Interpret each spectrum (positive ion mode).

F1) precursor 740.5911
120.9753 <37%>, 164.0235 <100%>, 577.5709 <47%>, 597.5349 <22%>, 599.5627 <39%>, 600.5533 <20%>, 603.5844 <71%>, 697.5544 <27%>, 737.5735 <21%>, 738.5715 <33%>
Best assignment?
Candidate ion formulas, none certain: C43H83NO6P+ (87% of fragment height). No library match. Retention time: 19.3 min.

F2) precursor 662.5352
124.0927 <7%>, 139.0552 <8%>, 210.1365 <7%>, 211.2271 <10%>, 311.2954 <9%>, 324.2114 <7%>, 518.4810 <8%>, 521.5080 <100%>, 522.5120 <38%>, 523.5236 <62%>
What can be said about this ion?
Reads as inorganic or metal-containing ion. This scan alone may not settle the call. Retention time: 19.4 min.

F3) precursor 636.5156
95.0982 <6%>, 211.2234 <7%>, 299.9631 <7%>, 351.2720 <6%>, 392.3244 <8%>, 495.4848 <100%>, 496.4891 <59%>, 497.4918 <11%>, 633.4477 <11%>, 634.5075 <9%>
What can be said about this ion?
Candidate ion formulas, none certain: C38H70NO6+ (60% of fragment height). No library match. Retention time: 19.6 min.

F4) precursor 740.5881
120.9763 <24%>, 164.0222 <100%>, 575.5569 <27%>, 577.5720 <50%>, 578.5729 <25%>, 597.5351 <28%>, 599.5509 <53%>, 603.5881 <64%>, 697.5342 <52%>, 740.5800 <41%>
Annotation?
Candidate ion formulas, none certain: C43H83NO6P+ (97% of fragment height). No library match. Retention time: 19.8 min.

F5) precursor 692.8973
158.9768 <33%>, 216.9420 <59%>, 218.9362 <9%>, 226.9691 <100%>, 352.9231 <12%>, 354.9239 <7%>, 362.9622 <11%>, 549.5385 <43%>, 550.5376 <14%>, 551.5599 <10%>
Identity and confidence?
Reads as inorganic or metal-containing ion. Retention time: 20.2 min.

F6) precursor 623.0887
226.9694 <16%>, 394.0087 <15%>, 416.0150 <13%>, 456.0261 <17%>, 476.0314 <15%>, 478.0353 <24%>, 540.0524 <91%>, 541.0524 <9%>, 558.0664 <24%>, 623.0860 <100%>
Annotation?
Candidate ion formulas, none certain: C18H29N2O18P2+ (100% of fragment height). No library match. Retention time: 20.4 min.

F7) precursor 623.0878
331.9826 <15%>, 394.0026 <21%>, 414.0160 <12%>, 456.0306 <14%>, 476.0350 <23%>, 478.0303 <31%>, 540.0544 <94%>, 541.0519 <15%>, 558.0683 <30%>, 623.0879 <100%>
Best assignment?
Candidate ion formulas, none certain: C18H29N2O18P2+ (100% of fragment height). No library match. Retention time: 20.5 min.

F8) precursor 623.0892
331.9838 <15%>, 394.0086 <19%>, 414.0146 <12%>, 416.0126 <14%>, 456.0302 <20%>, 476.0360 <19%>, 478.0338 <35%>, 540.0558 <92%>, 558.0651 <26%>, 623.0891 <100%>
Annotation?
Candidate ion formulas, none certain: C18H29N2O18P2+ (100% of fragment height). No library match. Retention time: 20.6 min.

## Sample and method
Source given for the study: Colostethus panamansis
Mass spectrometer: maXis
Study design: Bacterial isolates cultured from the skin of Panamanian rocket frogs were extracted and profiled by LC-MS/MS to map metabolites onto a 3D frog model. Isolates come from dorsal and ventral body regions of four frogs. Controls include an R2A medium blank and pure compounds.
Extract: ethyl acetate
Medium: R2A broth
Setting: dorsal skin
Title: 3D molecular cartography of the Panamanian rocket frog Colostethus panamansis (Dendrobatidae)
